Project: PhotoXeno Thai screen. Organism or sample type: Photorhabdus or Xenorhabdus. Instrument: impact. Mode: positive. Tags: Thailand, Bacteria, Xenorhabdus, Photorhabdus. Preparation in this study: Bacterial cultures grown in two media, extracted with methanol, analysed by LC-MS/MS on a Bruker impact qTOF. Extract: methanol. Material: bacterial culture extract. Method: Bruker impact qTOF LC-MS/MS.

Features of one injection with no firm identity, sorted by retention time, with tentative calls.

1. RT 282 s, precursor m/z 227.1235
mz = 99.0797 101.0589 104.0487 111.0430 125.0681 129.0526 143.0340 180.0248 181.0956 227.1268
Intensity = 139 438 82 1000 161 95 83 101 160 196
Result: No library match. Formula: undetermined.

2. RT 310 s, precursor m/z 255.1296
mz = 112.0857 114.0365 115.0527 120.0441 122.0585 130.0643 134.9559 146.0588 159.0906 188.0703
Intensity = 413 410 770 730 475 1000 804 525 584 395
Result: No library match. Formula: undetermined.

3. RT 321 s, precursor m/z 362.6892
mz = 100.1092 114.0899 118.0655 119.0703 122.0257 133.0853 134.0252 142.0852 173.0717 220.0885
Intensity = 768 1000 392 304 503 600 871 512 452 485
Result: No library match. Formula: undetermined.

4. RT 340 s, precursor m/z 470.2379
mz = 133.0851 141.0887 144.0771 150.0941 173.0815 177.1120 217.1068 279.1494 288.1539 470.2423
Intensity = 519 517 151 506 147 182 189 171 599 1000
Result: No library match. Ranked ion formulas (unconfirmed): C20H40NO9S+ (90% of fragment height).

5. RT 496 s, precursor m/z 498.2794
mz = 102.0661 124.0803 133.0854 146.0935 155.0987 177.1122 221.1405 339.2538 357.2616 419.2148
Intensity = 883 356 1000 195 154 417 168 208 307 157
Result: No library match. Formula: undetermined. Precursor loses C2H8NO4P to 357.2616.

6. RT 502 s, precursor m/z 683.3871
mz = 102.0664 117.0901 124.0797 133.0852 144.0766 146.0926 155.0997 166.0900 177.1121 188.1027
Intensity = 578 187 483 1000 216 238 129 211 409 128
annotation = - [C6H13O2+] - - - - - - - -
Result: Tentative composition C31H64KO13+.
Candidates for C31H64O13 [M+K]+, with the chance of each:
  CC(CO)OCC(C)OCC(C)OCC(C)OCC(C)OCC(C)OCC(C)OCCOCCOCCOCCOCCO (in silico), p=8%
  CC(O)COC(C)COC(C)COC(C)COC(C)COC(C)COC(C)COCCOCCOCCOCCOCCO (in silico), p=3%
  something else, p=89%

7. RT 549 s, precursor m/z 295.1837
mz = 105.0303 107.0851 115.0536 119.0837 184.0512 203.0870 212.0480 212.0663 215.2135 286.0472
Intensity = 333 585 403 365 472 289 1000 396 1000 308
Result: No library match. Formula: undetermined.

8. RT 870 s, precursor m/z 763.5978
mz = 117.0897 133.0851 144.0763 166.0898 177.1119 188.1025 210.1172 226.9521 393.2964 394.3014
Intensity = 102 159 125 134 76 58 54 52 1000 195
annotation = [C6H13O2+] - - - - - - - - -
Result: Tentative composition C44H84NaO8+. This ion alone may not settle the call.
